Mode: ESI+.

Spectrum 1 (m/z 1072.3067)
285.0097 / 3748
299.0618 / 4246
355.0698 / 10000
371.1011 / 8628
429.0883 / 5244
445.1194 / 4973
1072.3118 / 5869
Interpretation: Likely siloxane background ion.

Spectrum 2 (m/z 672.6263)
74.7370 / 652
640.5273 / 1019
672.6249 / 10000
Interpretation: The ion is C42H83NNaO3+. This ion alone may not settle the call.

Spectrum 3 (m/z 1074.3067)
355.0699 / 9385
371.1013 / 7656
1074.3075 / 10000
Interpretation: Likely siloxane background ion.

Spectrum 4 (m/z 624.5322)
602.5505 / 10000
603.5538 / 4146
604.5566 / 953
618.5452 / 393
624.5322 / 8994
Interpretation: Best ion formula, uncertain: C39H71NNaO3+. This ion alone may not settle the call. Much of the strong signal is not assigned to this ion.

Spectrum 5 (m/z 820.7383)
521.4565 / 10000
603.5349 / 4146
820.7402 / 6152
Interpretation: Ion C51H98NO6+, likely [M+NH4]+ of C51H94O6; structure open. This scan alone may not settle the call.
Peaks:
  820.7402: C51H98NO6+ (precursor)
  603.5349: C39H71O4+
  521.4565: C33H61O4+

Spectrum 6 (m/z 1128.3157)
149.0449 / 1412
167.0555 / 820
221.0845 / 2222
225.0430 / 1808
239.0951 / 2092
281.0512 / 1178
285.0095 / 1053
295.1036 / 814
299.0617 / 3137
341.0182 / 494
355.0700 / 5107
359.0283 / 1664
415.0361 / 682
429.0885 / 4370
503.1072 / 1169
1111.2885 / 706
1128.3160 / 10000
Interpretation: Losses from the precursor: NH3 to 1111.2885. Low-mass fragments fit 149.0449 C5H9O5+. No formula scored well. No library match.

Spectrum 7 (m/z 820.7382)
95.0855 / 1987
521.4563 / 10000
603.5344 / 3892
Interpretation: Ion C51H98NO6+, likely [M+NH4]+ of C51H94O6; structure open.
Peaks:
  603.5344: C39H71O4+
  521.4563: C33H61O4+
  95.0855: C7H11+

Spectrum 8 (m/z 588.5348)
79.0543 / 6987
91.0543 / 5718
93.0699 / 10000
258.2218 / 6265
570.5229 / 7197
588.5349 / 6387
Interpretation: Best ion formula, uncertain: C38H70NO3+. Class: Sphingolipids.
Peaks:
  588.5349: C38H70NO3+ (precursor)
  570.5229: C38H68NO2+ (H2O lost)
  258.2218: C18H28N+
  93.0699: C7H9+
  91.0543: C7H7+
  79.0543: C6H7+

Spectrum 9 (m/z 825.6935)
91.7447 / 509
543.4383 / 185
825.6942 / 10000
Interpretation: The ion is C51H94NaO6+. This ion alone may not settle the call.

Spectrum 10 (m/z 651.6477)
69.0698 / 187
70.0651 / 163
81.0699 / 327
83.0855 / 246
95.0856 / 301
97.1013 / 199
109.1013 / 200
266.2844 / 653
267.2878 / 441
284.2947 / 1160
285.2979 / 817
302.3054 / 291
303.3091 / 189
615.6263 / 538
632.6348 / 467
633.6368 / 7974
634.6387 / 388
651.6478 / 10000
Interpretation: The ion is C42H84NO3+. What was isolated is the M+1 isotope of that ion.

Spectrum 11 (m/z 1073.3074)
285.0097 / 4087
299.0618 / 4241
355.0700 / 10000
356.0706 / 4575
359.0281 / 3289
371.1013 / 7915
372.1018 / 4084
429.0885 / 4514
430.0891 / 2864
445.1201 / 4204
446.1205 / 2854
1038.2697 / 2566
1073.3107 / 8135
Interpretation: Likely siloxane background ion.

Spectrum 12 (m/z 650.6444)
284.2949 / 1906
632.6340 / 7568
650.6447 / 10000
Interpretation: Tentatively the lipid Cer 42:1;O2 (C42H83NO3, [M+H]+).
Peaks:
  650.6447: C42H84NO3+ (precursor)
  632.6340: C42H82NO2+ (H2O lost)
  284.2949: C18H38NO+

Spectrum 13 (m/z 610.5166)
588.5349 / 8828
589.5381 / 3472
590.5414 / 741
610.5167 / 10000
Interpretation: Best ion formula, uncertain: C38H69NNaO3+. This ion alone may not settle the call. Much of the strong signal is not assigned to this ion.

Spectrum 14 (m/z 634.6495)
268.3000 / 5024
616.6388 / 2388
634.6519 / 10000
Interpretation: Ion C42H84NO2+, likely [M+H]+ of C42H83NO2; structure open.
Possible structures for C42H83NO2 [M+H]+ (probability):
  CCCCCCCCC=CCCCCCCCCCCCCCC(=O)NCCCCCCCCCCCCCCCCCCO (in silico) 0.06
  N-[(2S,3R)-3-hydroxyoctadecan-2-yl]tetracos-15-enamide, CCCCCCCCC=CCCCCCCCCCCCCCC(=O)NC(C)C(O)CCCCCCCCCCCCCCC 0.05
  CCCCCCCCC=CCCCCCCCCNC(=O)CCCCCCCCCCCCCCCCCCCCCCCO (in silico) 0.05
  none of these 0.84
Peaks:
  634.6519: C42H84NO2+ (precursor)
  616.6388: C42H82NO+ (H2O lost)
  268.3000: C18H38N+

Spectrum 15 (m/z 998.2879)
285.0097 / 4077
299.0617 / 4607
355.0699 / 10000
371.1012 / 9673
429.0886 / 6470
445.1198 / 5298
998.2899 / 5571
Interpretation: Likely siloxane background ion.
